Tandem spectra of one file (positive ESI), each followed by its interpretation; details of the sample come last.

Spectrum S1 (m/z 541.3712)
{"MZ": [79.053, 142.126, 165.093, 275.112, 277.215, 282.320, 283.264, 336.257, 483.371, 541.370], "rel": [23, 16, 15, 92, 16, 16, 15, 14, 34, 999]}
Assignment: Composition C28H54NaO8+; not identified further. A better scan would help confirm this. Elutes at 6.9 min.

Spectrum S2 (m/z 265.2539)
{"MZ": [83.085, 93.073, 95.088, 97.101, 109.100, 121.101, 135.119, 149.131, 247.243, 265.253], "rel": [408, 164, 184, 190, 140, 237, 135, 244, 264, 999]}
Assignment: Composition C18H33O+; not identified further. Elutes at 5.2 min.

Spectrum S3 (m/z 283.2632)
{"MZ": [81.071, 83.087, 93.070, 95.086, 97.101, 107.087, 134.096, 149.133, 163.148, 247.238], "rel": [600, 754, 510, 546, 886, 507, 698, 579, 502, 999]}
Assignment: Composition C18H35O2+; not identified further. May be an in-source fragment. Elutes at 6.7 min.

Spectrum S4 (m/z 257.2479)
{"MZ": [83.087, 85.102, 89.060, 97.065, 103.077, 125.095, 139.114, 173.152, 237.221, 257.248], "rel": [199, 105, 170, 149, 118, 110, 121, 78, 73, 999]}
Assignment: Composition C16H33O2+; not identified further. Elutes at 6.6 min.

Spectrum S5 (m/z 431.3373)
{"MZ": [98.984, 123.081, 138.055, 151.076, 152.077, 165.092, 191.107, 205.122, 311.294, 312.296], "rel": [53, 77, 52, 790, 96, 77, 54, 66, 999, 255], "annotation": ["", "C8H11O+", "", "C9H11O2+", "", "", "C12H15O2+", "C13H17O2+", "C20H39O2+", ""]}
Assignment: Tentative composition C24H47O6+. A better scan would help confirm this. Elutes at 7.0 min.
Ranked candidates for C24H46O6 [M+H]+: 0.26 2-[2-(2-octadecanoyloxyethoxy)ethoxy]acetic acid, CCCCCCCCCCCCCCCCCC(=O)OCCOCCOCC(=O)O; 0.03 Sorbitan stearate, CCCCCCCCCCCCCCCCCC(=O)OCC(O)C1OCC(O)C1O; 0.71 other

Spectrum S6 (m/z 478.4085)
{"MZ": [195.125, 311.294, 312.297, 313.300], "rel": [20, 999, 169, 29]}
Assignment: Composition C26H56NO6+; not identified further. Much of the strong signal is not assigned to this ion. Elutes at 7.0 min.

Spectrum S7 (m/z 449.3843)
{"MZ": [85.103, 89.060, 107.070, 133.086, 151.096, 177.110, 239.148, 283.263, 284.266, 449.382], "rel": [148, 999, 97, 789, 135, 180, 321, 954, 141, 129], "annotation": ["", "", "C4H11O3+", "", "C6H15O4+", "", "C10H23O6+", "", "", "precursor"]}
Assignment: Likely formula C25H52O6 ([M+H]+, ion C25H53O6+). A better scan would help confirm this. Elutes at 6.2 min.
Ranked candidates for C25H52O6 [M+H]+: 0.43 CCCCCCCCCCCCCCCOCCOCCOCCOCCOCCO; 0.57 other

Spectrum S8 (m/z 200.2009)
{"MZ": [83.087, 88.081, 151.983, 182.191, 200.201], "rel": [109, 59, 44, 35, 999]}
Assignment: Composition C12H26NO+; not identified further. A better scan would help confirm this. Elutes at 5.5 min.

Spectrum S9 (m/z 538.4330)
{"MZ": [89.061, 133.086, 177.113, 283.263, 284.267, 521.406], "rel": [52, 49, 28, 999, 184, 48], "annotation": ["", "", "", "C18H35O2+", "", "C28H57O8+ (loss of NH3)"]}
Assignment: [M+NH4]+ of C28H56O8; probably CCCCCCCCCCCCCCCC(=O)OCCOCCOCCOCCOCCOCCO or a near isomer. Elutes at 6.2 min.
Ranked candidates for C28H56O8 [M+NH4]+: 0.72 CCCCCCCCCCCCCCCC(=O)OCCOCCOCCOCCOCCOCCO; 0.28 other

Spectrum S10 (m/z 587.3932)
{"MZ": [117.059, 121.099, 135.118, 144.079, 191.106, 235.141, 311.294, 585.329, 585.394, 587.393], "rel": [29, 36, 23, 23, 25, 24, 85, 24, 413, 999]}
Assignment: Tentative composition C30H60KO8+. This ion alone may not settle the call. Elutes at 6.9 min.

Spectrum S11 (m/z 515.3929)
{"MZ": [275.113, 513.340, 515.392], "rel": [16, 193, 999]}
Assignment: Composition C27H56NaO7+; not identified further. This ion alone may not settle the call. Elutes at 6.2 min.

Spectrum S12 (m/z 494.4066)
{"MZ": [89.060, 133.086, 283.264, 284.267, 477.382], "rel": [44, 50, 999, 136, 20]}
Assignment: Composition C26H56NO7+; not identified further. Much of the strong signal is not assigned to this ion. Elutes at 6.2 min.

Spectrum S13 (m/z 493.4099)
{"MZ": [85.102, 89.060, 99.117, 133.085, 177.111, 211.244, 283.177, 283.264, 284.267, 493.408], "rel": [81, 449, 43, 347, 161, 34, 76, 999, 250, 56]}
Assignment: Low-mass fragments fit 89.060 C4H9O2+, 85.102 C6H13+. Often a marker: 89.060 (polyethylene glycol unit); isomers are possible. Elutes at 6.2 min.

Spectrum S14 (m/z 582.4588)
{"MZ": [89.060, 133.086, 177.111, 283.263, 284.267, 565.432, 582.460], "rel": [45, 55, 26, 999, 179, 57, 41], "annotation": ["C4H9O2+", "C6H13O3+", "", "C18H35O2+", "", "C30H61O9+ (loss of NH3)", "precursor"]}
Assignment: [M+NH4]+ of C30H60O9; probably CCCCCCCCCCCCCCCC(=O)OCCOCCOCCOCCOCCOCCOCCO or a near isomer. Elutes at 6.1 min.
Ranked candidates for C30H60O9 [M+NH4]+: 0.75 CCCCCCCCCCCCCCCC(=O)OCCOCCOCCOCCOCCOCCOCCO; 0.25 other

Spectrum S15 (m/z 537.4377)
{"MZ": [85.102, 89.061, 133.087, 177.112, 283.264, 284.266], "rel": [24, 172, 133, 82, 999, 199], "annotation": ["", "", "", "", "C18H35O2+", ""]}
Assignment: Tentative composition C29H61O8+. A better scan would help confirm this. Elutes at 6.1 min.

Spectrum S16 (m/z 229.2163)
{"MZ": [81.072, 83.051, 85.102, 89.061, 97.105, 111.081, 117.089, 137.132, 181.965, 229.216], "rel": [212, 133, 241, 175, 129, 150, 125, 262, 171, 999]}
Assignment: Likely formula C14H28O2 ([M+H]+, ion C14H29O2+). Much of the strong signal is not assigned to this ion. Elutes at 5.8 min.

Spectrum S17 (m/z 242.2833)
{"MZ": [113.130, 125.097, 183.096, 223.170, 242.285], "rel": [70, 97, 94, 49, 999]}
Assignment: Tentative composition C16H36N+. Elutes at 6.9 min.

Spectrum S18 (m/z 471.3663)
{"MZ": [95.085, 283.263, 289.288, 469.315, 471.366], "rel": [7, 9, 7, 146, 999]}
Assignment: Composition C25H52NaO6+; not identified further. This ion alone may not settle the call. Elutes at 6.2 min.

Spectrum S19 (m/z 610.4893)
{"MZ": [89.061, 133.086, 311.295, 312.298, 313.301, 593.463, 610.491], "rel": [32, 32, 999, 189, 22, 54, 37], "annotation": ["", "", "C20H39O2+", "", "", "C32H65O9+ (loss of NH3)", "precursor"]}
Assignment: Tentatively CCCCCCCCCCCCCCCCCC(=O)OCCOCCOCCOCCOCCOCCOCCO or a related isomer (C32H64O9, [M+NH4]+). Elutes at 6.8 min.
Ranked candidates for C32H64O9 [M+NH4]+: 0.58 CCCCCCCCCCCCCCCCCC(=O)OCCOCCOCCOCCOCCOCCOCCO; 0.42 other

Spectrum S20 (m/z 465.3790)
{"MZ": [85.102, 89.060, 99.117, 133.086, 137.096, 165.091, 166.094, 177.112, 283.177, 465.378], "rel": [65, 390, 35, 295, 45, 999, 99, 119, 67, 53], "annotation": ["", "", "", "", "C9H13O+", "C10H13O2+", "", "", "C12H27O7+", ""]}
Assignment: Likely formula C25H52O7 ([M+H]+, ion C25H53O7+). Elutes at 5.4 min.
Ranked candidates for C25H52O7 [M+H]+: 0.49 CCCCCCCCCCCCCOCCOCCOCCOCCOCCOCCO; 0.04 CC(C)CCCCCCCCCCOCCOCCOCCOCCOCCOCCO; 0.47 other

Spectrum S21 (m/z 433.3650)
{"MZ": [98.982, 151.075, 152.079, 166.050, 191.106, 283.259, 311.294, 312.296, 414.352, 433.363], "rel": [31, 914, 51, 88, 131, 39, 999, 172, 35, 70], "annotation": ["", "C9H11O2+", "", "", "C12H15O2+", "", "C20H39O2+", "", "", "precursor"]}
Assignment: Tentative composition C28H49O3+. Elutes at 6.9 min.
Ranked candidates for C28H48O3 [M+H]+: 0.12 13'-Hydroxy-gamma-tocopherol, Cc1c(O)cc2c(c1C)OC(C)(CCCC(C)CCCC(C)CCCC(C)CO)CC2; 0.06 CC1=C(C)C2(O)OC(C)(CCCC(C)CCCC(C)CCCC(C)C)CCC2=CC1=O; 0.06 beta-Tocopheryl quinone, CC1=CC(=O)C(C)=C(CCC(C)(O)CCCC(C)CCCC(C)CCCC(C)C)C1=O; 0.05 Cc1cc(O)c(C)c2c1OC(C)(CCCC(C)CCCC(C)CCCC(C)CO)CC2 (in silico); 0.71 other

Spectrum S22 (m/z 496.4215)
{"MZ": [89.061, 133.085, 177.112, 197.227, 221.138, 283.175, 285.279, 329.305, 479.396, 480.396], "rel": [948, 999, 471, 140, 135, 533, 164, 133, 790, 140], "annotation": ["", "", "", "C14H29+", "", "C12H27O7+", "", "", "C26H55O7+ (loss of NH3)", ""]}
Assignment: Tentatively 3,6,9,12,15,18-Hexaoxadotriacontan-1-ol, CCCCCCCCCCCCCCOCCOCCOCCOCCOCCOCCO or a related isomer (C26H54O7, [M+NH4]+). Likely class: Organooxygen compounds. Elutes at 5.8 min.
Ranked candidates for C26H54O7 [M+NH4]+: 0.64 3,6,9,12,15,18-Hexaoxadotriacontan-1-ol, CCCCCCCCCCCCCCOCCOCCOCCOCCOCCOCCO; 0.36 other

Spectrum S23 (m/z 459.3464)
{"MZ": [137.096, 149.098, 165.091, 166.094, 177.090, 191.103, 203.107, 205.122, 413.340, 441.335], "rel": [65, 55, 999, 108, 80, 70, 53, 85, 148, 88], "annotation": ["C9H13O+", "", "C10H13O2+", "", "", "", "C13H15O2+", "C13H17O2+", "C28H45O2+ (loss of CH2O2)", "C29H45O3+ (loss of H2O)"]}
Assignment: Likely formula C29H46O4 ([M+H]+, ion C29H47O4+). Elutes at 6.8 min.
Ranked candidates for C29H46O4 [M+H]+: 0.14 CC(=CCCC(C)CCCC(C)CCCC1(C)CCc2c(C)c(O)c(C)c(C)c2O1)C(=O)O (in silico); 0.10 Cc1c(C)c2c(c(C=O)c1O)CCC(C)(C(=O)CCC(C)CCCC(C)CCCC(C)C)O2; 0.76 other

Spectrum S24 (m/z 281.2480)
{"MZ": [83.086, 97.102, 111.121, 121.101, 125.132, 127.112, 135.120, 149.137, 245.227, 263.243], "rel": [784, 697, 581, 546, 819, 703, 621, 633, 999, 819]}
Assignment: Composition C18H33O2+; not identified further. Much of the strong signal is not assigned to this ion. Elutes at 6.2 min.

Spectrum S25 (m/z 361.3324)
{"MZ": [85.101, 89.061, 95.087, 99.117, 107.071, 133.086, 151.096, 152.100, 235.130, 359.274], "rel": [138, 999, 110, 76, 92, 310, 506, 58, 57, 50], "annotation": ["C6H13+", "", "", "C7H15+", "C4H11O3+", "", "C6H15O4+", "", "", ""]}
Assignment: [M+H]+ of C21H44O4; probably 2-[2-(2-pentadecoxyethoxy)ethoxy]ethanol, CCCCCCCCCCCCCCCOCCOCCOCCO or a near isomer. Likely class: Organooxygen compounds. Elutes at 6.4 min.
Ranked candidates for C21H44O4 [M+H]+: 0.71 2-[2-(2-pentadecoxyethoxy)ethoxy]ethanol, CCCCCCCCCCCCCCCOCCOCCOCCO; 0.29 other

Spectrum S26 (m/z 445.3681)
{"MZ": [83.085, 149.098, 165.090, 166.094, 191.104, 205.127, 283.260, 427.355, 443.321, 445.369], "rel": [76, 100, 999, 140, 86, 89, 121, 235, 93, 148], "annotation": ["C6H11+", "", "C10H13O2+", "", "", "", "", "C29H47O2+ (loss of H2O)", "", "precursor"]}
Assignment: Likely formula C29H48O3 ([M+H]+, ion C29H49O3+). Elutes at 6.3 min.

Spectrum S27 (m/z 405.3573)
{"MZ": [85.101, 89.060, 107.071, 133.087, 151.097, 165.090, 177.110, 195.123, 283.259, 405.353], "rel": [199, 999, 85, 430, 83, 211, 115, 405, 169, 142], "annotation": ["C6H13+", "", "C4H11O3+", "", "C6H15O4+", "", "", "C8H19O5+", "", "precursor"]}
Assignment: Tentatively 2-[2-[2-(2-pentadecoxyethoxy)ethoxy]ethoxy]ethanol, CCCCCCCCCCCCCCCOCCOCCOCCOCCO or a related isomer (C23H48O5, [M+H]+). Elutes at 6.3 min.
Ranked candidates for C23H48O5 [M+H]+: 0.67 2-[2-[2-(2-pentadecoxyethoxy)ethoxy]ethoxy]ethanol, CCCCCCCCCCCCCCCOCCOCCOCCOCCO; 0.33 other

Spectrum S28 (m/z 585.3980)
{"MZ": [89.059, 275.109, 283.263, 311.290, 312.299, 319.137, 320.142, 527.391, 528.403, 585.398], "rel": [14, 32, 16, 13, 14, 118, 15, 70, 13, 999], "annotation": ["C4H9O2+", "C10H20NaO7+", "C18H35O2+", "", "", "", "", "", "", "precursor"]}
Assignment: Tentatively CCCCCCCCCCCCCCCCCC(=O)OCCOCCOCCOCCOCCOCC(=O)O or a related isomer (C30H58O9, [M+Na]+). Likely class: Carboxylic acids and derivatives. Elutes at 6.8 min.
Ranked candidates for C30H58O9 [M+Na]+: 0.68 CCCCCCCCCCCCCCCCCC(=O)OCCOCCOCCOCCOCCOCC(=O)O; 0.32 other

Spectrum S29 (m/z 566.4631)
{"MZ": [89.060, 133.087, 265.253, 311.295, 312.298, 313.301, 549.435], "rel": [23, 27, 65, 999, 170, 31, 39], "annotation": ["", "", "C18H33O+", "C20H39O2+", "", "", ""]}
Assignment: [M+NH4]+ of C30H60O8; probably CCCCCCCCCCCCCCCCCC(=O)OCCOCCOCCOCCOCCOCCO or a near isomer. Likely class: Fatty Acyls. Elutes at 6.8 min.
Ranked candidates for C30H60O8 [M+NH4]+: 0.71 CCCCCCCCCCCCCCCCCC(=O)OCCOCCOCCOCCOCCOCCO; 0.29 other

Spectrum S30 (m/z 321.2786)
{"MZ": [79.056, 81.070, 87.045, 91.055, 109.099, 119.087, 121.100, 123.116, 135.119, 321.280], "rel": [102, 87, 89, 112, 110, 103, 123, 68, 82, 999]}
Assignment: Composition C21H37O2+; not identified further. Elutes at 5.5 min.

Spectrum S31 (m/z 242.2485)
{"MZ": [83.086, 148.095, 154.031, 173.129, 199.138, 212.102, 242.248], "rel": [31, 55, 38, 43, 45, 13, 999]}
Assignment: Tentative composition C15H32NO+. A better scan would help confirm this. Elutes at 5.7 min.

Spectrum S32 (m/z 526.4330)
{"MZ": [89.060, 133.086, 177.113, 221.140, 271.263, 315.292, 327.200, 509.406, 510.407, 526.429], "rel": [980, 999, 462, 156, 229, 167, 363, 858, 194, 202], "annotation": ["", "", "", "", "C17H35O2+", "", "C14H31O8+", "C27H57O8+ (loss of NH3)", "", "precursor"]}
Assignment: Likely formula C27H56O8 ([M+NH4]+, ion C27H60NO8+). Elutes at 5.4 min.
Ranked candidates for C27H56O8 [M+NH4]+: 0.23 CCCCCCCCCCCCCOCCOCCOCCOCCOCCOCCOCCO; 0.16 CC(C)CCCCCCCCCCOCCOCCOCCOCCOCCOCCOCCO; 0.61 other

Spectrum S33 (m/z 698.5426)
{"MZ": [89.060, 133.086, 177.112, 311.295, 312.298, 313.301, 681.515, 682.519, 698.543], "rel": [47, 51, 34, 999, 220, 22, 101, 38, 148], "annotation": ["C4H9O2+", "C6H13O3+", "", "C20H39O2+", "", "", "C36H73O11+ (loss of NH3)", "", "precursor"]}
Assignment: [M+NH4]+ of C36H72O11; probably CCCCCCCCCCCCCCCCCC(=O)OCCOCCOCCOCCOCCOCCOCCOCCOCCO or a near isomer. Elutes at 6.7 min.
Ranked candidates for C36H72O11 [M+NH4]+: 0.70 CCCCCCCCCCCCCCCCCC(=O)OCCOCCOCCOCCOCCOCCOCCOCCOCCO; 0.30 other

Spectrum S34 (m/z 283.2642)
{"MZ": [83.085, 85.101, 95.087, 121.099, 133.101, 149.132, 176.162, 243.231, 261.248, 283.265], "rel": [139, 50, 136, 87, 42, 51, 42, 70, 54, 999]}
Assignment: Tentative composition C18H35O2+. May be an in-source fragment. Elutes at 6.3 min.

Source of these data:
Organism: Homo sapiens
Mass spectrometer: maXis
Preparation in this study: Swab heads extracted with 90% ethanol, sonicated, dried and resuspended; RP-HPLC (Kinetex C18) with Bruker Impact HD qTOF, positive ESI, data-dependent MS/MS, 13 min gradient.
Material: feces (swab extract)
Method: RP C18 LC-MS/MS positive, maXis qTOF
Extract: 90% ethanol
Study: AMG 500 antibiotics 09222016
Tags: Fecal, American Gut, antibiotic
